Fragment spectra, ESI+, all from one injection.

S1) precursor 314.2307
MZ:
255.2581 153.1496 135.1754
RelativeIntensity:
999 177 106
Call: Ion formula probably C17H32NO4+. A better scan would help confirm this. Some main peaks are unassigned, so the spectrum may be mixed. It comes off at 10.8 min.

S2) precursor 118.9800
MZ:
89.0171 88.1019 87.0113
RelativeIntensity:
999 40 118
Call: Likely inorganic or metal-containing ion. A better scan would help confirm this. (p = 0.78). It comes off at 10.8 min.

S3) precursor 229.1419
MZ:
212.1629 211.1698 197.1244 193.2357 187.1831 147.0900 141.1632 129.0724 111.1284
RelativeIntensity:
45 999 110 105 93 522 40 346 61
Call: Ion formula probably C12H21O4+. A better scan would help confirm this. Some main peaks are unassigned, so the spectrum may be mixed. It comes off at 10.8 min.

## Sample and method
Species: Homo sapiens
Instrument: LTQ Orbitrap Velos (Thermo Scientific)
Run details: material: maternal plasma
Dataset: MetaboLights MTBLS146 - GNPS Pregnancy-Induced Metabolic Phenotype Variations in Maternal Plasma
Tags: Homo sapiens
